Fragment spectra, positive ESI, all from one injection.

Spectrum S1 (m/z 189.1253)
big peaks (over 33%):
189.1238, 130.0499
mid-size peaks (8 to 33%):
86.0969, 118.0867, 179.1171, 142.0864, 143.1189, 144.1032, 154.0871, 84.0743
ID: Ion C8H17N2O3+, likely [M+H]+ of C8H16N2O3; structure open. Retention time: 0.6 min.
Assigned peaks: 86.0969 C5H12N+ loss of C3H5NO3 | 118.0867 C5H12NO2+ loss of C3H5NO | 130.0499 C5H8NO3+ loss of C3H9N | 142.0864 C7H12NO2+ loss of CH5NO | 143.1189 C7H15N2O+ loss of CH2O2 | 144.1032 C7H14NO2+ loss of CH3NO | 154.0871 C8H12NO2+ loss of H2O + NH3 | 189.1238 precursor
Ranked candidates for C8H16N2O3 [M+H]+: 4-carbamoyl-2-[(propan-2-yl)amino]butanoic acid, CC(C)NC(CCC(N)=O)C(=O)O (0.34) | other (0.66)

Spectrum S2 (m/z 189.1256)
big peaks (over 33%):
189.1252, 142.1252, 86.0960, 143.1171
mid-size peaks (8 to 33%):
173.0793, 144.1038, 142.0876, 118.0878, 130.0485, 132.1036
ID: Ion C8H17N2O3+, likely [M+H]+ of C8H16N2O3; structure open. Retention time: 0.6 min.

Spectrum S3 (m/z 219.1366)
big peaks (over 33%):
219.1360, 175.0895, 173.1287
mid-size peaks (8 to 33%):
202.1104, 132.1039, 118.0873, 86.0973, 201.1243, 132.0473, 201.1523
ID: The ion is C9H19N2O4+. A better scan would help confirm this. Retention time: 0.6 min.

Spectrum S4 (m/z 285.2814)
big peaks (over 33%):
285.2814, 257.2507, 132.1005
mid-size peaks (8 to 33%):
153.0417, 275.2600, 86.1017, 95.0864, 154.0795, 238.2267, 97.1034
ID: Ion formula probably C18H37O2+. A better scan would help confirm this. Retention time: 0.6 min.

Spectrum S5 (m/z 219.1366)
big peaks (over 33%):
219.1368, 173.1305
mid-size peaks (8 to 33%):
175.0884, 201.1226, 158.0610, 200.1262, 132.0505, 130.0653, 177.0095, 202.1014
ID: The ion is C9H19N2O4+. A better scan would help confirm this. Retention time: 0.6 min.

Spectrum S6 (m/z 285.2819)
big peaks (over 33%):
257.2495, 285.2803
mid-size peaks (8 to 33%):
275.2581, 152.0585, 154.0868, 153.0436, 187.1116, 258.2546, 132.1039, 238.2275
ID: Ion formula probably C18H37O2+. A better scan would help confirm this. Retention time: 0.6 min.

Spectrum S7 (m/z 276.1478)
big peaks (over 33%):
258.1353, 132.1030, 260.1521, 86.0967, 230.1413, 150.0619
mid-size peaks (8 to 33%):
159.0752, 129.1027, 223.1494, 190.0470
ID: Ion formula probably C12H22NO6+. A better scan would help confirm this. Retention time: 0.6 min.
Assigned peaks: 86.0967 C5H12N+ loss of C7H10O6 | 132.1030 C6H14NO2+ loss of C6H8O4 | 230.1413 C11H20NO4+ loss of CH2O2 | 258.1353 C12H20NO5+ loss of H2O

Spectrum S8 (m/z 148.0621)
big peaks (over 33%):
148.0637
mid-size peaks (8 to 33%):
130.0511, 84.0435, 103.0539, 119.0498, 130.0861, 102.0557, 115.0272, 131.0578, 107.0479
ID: Losses from the precursor: H2O to 130.0511, CH2O2 to 102.0557. By mass alone: 102.0557 C4H8NO2+. Retention time: 0.7 min.

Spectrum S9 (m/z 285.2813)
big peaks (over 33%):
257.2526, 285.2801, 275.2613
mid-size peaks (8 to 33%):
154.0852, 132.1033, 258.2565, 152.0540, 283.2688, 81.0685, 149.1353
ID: [M+H]+ of C18H36O2; a weak lead is ethyl hexadecanoate, CCCCCCCCCCCCCCCC(=O)OCC or something close to it. Retention time: 0.7 min.

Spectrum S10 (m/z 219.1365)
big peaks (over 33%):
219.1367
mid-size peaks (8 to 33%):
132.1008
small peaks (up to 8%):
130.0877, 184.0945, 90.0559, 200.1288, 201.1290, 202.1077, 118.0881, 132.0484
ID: The ion is C9H19N2O4+. A better scan would help confirm this. Retention time: 0.7 min.

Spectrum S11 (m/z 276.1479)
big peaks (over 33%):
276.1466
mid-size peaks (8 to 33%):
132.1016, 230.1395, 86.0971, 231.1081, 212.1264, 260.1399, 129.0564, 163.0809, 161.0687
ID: Ion formula probably C12H22NO6+. A better scan would help confirm this. Retention time: 0.7 min.

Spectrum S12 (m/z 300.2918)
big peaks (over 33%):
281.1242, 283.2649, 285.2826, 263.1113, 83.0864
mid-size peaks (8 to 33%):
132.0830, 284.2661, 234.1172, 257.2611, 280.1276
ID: Ion formula probably C18H38NO2+. Much of the strong signal is not assigned to this ion. Retention time: 0.7 min.

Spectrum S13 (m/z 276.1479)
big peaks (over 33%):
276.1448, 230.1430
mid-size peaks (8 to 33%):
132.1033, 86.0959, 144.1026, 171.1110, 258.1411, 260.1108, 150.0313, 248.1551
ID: Ion formula probably C12H22NO6+. A better scan would help confirm this. Retention time: 0.7 min.

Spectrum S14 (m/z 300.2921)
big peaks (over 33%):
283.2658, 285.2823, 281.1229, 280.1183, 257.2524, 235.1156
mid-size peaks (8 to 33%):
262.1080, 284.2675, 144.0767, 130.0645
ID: Ion formula probably C18H38NO2+. Much of the strong signal is not assigned to this ion. Retention time: 0.7 min.

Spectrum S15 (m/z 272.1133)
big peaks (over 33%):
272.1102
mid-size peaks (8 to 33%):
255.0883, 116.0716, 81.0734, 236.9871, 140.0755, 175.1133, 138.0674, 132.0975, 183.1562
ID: Ion formula probably C10H19NNaO6+. Another ion of the same compound would help confirm this. Retention time: 0.7 min.

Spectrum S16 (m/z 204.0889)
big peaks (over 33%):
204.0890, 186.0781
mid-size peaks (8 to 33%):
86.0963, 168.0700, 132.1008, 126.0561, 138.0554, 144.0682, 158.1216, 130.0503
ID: Ion formula probably C8H14NO5+. Retention time: 0.7 min.

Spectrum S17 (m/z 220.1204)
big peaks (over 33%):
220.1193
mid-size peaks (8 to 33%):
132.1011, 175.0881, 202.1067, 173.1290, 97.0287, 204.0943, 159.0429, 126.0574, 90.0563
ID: Ion formula probably C9H18NO5+. A better scan would help confirm this. Retention time: 0.7 min.

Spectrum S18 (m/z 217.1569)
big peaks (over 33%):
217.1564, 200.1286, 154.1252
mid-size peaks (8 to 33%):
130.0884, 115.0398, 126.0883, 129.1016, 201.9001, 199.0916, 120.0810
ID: Ion formula probably C10H21N2O3+. A better scan would help confirm this. Retention time: 0.7 min.

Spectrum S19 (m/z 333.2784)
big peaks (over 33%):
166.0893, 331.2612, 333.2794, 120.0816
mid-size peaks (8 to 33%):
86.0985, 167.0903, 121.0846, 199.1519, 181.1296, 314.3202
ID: By mass alone: 86.0985 C5H12N+. Retention time: 0.7 min.

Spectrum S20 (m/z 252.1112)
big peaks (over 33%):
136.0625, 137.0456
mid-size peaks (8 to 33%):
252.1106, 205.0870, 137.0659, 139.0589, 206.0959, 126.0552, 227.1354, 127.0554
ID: [M+H]+ of C10H13N5O3; a weak lead is Deoxyadenosine, Nc1ncnc2c1ncn2C1CC(O)C(CO)O1 or something close to it. A better scan would help confirm this. Retention time: 0.7 min.
Assigned peaks: 126.0552 C6H8NO2+ loss of C4H6N4O | 136.0625 C5H6N5+ loss of C5H8O3 | 137.0456 C5H5N4O+ loss of C5H9NO2 | 252.1106 precursor
Ranked candidates for C10H13N5O3 [M+H]+: cordycepin, Nc1ncnc2c1ncn2C1OC(CO)CC1O (0.20) | Deoxyadenosine, Nc1ncnc2c1ncn2C1CC(O)C(CO)O1 (0.07) | 5'-deoxyadenosine, CC1OC(n2cnc3c(N)ncnc32)C(O)C1O (0.03) | [2-[(6-aminopurin-9-yl)methyl]-1,3-dioxolan-4-yl]methanol, Nc1ncnc2c1ncn2CC1OCC(CO)O1 (0.03) | other (0.67)

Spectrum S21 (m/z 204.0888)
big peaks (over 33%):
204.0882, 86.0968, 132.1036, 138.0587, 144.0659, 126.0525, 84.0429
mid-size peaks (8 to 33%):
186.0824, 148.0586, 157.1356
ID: Ion formula probably C8H14NO5+. Retention time: 0.8 min.

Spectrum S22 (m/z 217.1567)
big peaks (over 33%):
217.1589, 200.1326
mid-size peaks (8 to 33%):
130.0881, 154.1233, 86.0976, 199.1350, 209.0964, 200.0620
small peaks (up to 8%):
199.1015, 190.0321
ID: Ion formula probably C10H21N2O3+. A better scan would help confirm this. Retention time: 0.8 min.

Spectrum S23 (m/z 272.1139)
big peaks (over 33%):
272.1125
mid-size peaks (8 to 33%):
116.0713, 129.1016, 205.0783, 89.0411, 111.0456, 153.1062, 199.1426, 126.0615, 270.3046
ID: Ion formula probably C10H19NNaO6+. Another ion of the same compound would help confirm this. Retention time: 0.8 min.

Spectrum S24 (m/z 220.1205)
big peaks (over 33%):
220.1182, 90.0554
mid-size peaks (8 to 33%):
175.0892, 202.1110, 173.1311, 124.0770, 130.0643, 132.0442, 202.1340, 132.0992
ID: Ion formula probably C9H18NO5+. Retention time: 0.8 min.

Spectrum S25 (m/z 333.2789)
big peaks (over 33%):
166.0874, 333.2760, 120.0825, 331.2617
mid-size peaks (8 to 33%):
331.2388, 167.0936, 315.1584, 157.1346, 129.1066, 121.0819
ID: Unassigned. Retention time: 0.8 min.

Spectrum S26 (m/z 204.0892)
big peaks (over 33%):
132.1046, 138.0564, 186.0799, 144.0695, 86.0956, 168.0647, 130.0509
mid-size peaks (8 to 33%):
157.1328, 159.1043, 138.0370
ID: Losses from the precursor: H2O to 186.0799, C2H4O2 to 144.0695. By mass alone: 132.1046 C6H14NO2+, 86.0956 C5H12N+. Retention time: 0.8 min.

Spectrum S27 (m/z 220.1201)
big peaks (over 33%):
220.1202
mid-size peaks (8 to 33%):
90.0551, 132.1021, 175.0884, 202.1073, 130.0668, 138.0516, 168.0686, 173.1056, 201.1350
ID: Ion formula probably C9H18NO5+. A better scan would help confirm this. Retention time: 0.8 min.
Assigned peaks: 90.0551 C3H8NO2+ loss of C6H10O3 | 130.0668 C9H8N+ loss of H10O5 | 132.1021 C6H14NO2+ loss of C3H4O3 | 168.0686 C8H10NO3+ loss of CH8O2 | 202.1073 C9H16NO4+ loss of H2O | 220.1202 precursor
Ranked candidates for C9H17NO5 [M+H]+: pantothenic acid, CC(C)(CO)C(O)C(=O)NCCC(=O)O (0.19) | 2-[(2,4-dihydroxy-3,3-dimethylbutanoyl)amino]propanoic acid, CC(NC(=O)C(O)C(C)(C)CO)C(=O)O (0.03) | other (0.78)

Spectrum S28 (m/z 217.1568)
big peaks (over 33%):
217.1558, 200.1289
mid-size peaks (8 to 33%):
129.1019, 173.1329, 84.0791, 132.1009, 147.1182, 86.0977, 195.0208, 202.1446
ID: Ion formula probably C10H21N2O3+. Retention time: 0.8 min.

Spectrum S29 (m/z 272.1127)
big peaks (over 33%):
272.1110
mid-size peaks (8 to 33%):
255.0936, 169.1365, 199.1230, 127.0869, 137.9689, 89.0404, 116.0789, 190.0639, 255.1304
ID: Ion formula probably C10H19NNaO6+. Another ion of the same compound would help confirm this. Retention time: 0.8 min.

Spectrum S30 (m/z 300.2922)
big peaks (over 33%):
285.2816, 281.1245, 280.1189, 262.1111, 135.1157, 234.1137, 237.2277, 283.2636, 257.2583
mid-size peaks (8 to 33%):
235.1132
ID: Ion formula probably C18H38NO2+. Much of the strong signal is not assigned to this ion. Retention time: 0.8 min.

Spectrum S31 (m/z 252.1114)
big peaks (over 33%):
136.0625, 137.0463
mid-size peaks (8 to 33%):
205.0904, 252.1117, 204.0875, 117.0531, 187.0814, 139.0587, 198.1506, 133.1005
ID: [M+H]+ of C10H13N5O3; a weak lead is Deoxyadenosine, Nc1ncnc2c1ncn2C1CC(O)C(CO)O1 or something close to it. A better scan would help confirm this. Retention time: 0.8 min.
Assigned peaks: 136.0625 C5H6N5+ loss of C5H8O3 | 137.0463 C5H5N4O+ loss of C5H9NO2 | 204.0875 C9H10N5O+ loss of CH4O2 | 252.1117 precursor
Ranked candidates for C10H13N5O3 [M+H]+: cordycepin, Nc1ncnc2c1ncn2C1OC(CO)CC1O (0.20) | Deoxyadenosine, Nc1ncnc2c1ncn2C1CC(O)C(CO)O1 (0.07) | 5'-deoxyadenosine, CC1OC(n2cnc3c(N)ncnc32)C(O)C1O (0.03) | [2-[(6-aminopurin-9-yl)methyl]-1,3-dioxolan-4-yl]methanol, Nc1ncnc2c1ncn2CC1OCC(CO)O1 (0.03) | other (0.67)

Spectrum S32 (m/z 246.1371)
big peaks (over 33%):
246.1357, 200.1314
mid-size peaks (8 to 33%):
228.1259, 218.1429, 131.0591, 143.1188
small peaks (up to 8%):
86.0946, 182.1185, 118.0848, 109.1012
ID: Ion formula probably C11H20NO5+. A better scan would help confirm this. Retention time: 0.8 min.
Assigned peaks: 109.1012 C8H13+ loss of C3H7NO5 | 182.1185 C10H16NO2+ loss of CH2O2 + H2O | 200.1314 C10H18NO3+ loss of CH2O2 | 218.1429 C10H20NO4+ loss of CO | 228.1259 C11H18NO4+ loss of H2O | 246.1357 precursor

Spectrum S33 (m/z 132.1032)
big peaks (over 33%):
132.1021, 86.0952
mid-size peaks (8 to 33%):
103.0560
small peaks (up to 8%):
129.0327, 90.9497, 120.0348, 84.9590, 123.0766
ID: [M+H]+ of C6H13NO2; a weak lead is Leucine, CC(C)CC(N)C(=O)O or something close to it. Retention time: 0.8 min.
Assigned peaks: 86.0952 C5H12N+ loss of CH2O2 | 132.1021 precursor
Ranked candidates for C6H13NO2 [M+H]+: Leucine, CC(C)CC(N)C(=O)O (0.30) | Isoleucine, CCC(C)C(N)C(=O)O (0.05) | other (0.65)

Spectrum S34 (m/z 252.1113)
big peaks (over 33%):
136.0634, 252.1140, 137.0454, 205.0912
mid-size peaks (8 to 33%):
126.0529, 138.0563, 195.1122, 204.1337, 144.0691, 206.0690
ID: Ion C10H14N5O3+, likely [M+H]+ of C10H13N5O3; structure open. A better scan would help confirm this. Retention time: 0.8 min.
Assigned peaks: 136.0634 C5H6N5+ loss of C5H8O3 | 137.0454 C5H5N4O+ loss of C5H9NO2 | 138.0563 C7H8NO2+ loss of C3H6N4O | 206.0690 C8H8N5O2+ loss of C2H6O | 252.1140 precursor
Ranked candidates for C10H13N5O3 [M+H]+: cordycepin, Nc1ncnc2c1ncn2C1OC(CO)CC1O (0.11) | Oxetanocin A, Nc1ncnc2c1ncn2C1OC(CO)C1CO (0.07) | 5'-deoxyadenosine, CC1OC(n2cnc3c(N)ncnc32)C(O)C1O (0.06) | Nc1ncnc2c1ncn2C1OCC(CO)C1O (0.03) | other (0.73)

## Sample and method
Sample origin: Mus musculus
Mass spectrometer: maXis
Preparation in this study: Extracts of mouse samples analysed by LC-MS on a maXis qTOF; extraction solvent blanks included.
This injection: model: MUP-uPA; genotype: Cd8a knockout
Project: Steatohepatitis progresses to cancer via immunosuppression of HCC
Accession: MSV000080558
